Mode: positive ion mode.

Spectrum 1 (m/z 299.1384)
strong (>30%): 299.1389 [C17H19N2O3+ precursor]
medium (5-30%): 81.0701 [C6H9+] 86.0602 [C4H8NO+] 123.1170 [C9H15+] 168.1385 234.9517 239.1182 [C15H15N2O+ (loss of C2H4O2)] 248.9406 257.9676 271.1452 [C16H19N2O2+ (loss of CO)]
weak (<5%): 58.0657 [C3H8N+] 67.0546 [C5H7+] 84.9599 85.0287 [C4H5O2+] 93.0698 [C7H9+] 95.0857 [C7H11+] 105.0699 [C8H9+] 107.0857 [C8H11+] 109.1013 [C8H13+] 112.0758 [C6H10NO+] 119.0853 [C9H11+] 121.1012 [C9H13+] 149.0964 [C10H13O+] 161.1324 162.1125 171.0629 211.1227 [C14H15N2+ (loss of C3H4O3)] 212.1313 [C14H16N2+•] 225.1029 [C14H13N2O+ (loss of C3H6O2)] 226.1102 [C14H14N2O+•] 230.9302 235.9518 239.1623 240.1259 [C15H16N2O+•] 255.1489 [C16H19N2O+ (loss of CO2)] 257.1285 [C15H17N2O2+ (loss of C2H2O)]
Interpretation: Best ion formula, uncertain: C17H19N2O3+. This scan alone may not settle the call. Confidence 0.77. It comes off at 4.2 min.

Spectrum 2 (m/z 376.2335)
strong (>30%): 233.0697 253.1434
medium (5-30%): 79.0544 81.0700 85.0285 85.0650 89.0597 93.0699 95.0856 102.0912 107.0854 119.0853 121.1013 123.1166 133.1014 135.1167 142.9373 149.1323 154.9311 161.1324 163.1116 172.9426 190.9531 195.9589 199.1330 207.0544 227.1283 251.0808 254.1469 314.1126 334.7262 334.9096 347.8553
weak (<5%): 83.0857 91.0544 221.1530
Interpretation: Composition C18H34NO7+; not identified further. This scan alone may not settle the call. Much of the strong signal is not assigned to this ion. It comes off at 4.2 min.

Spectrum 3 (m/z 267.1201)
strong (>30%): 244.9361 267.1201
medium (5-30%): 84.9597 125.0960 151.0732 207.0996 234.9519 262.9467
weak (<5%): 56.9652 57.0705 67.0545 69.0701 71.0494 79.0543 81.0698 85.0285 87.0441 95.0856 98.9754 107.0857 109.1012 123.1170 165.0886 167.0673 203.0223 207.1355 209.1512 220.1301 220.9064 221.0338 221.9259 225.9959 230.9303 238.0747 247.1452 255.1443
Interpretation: Best ion formula, uncertain: C12H20NaO5+. It comes off at 4.2 min.

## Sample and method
Organism or sample type: Homo sapiens
Acquired on: Q Exactive
Study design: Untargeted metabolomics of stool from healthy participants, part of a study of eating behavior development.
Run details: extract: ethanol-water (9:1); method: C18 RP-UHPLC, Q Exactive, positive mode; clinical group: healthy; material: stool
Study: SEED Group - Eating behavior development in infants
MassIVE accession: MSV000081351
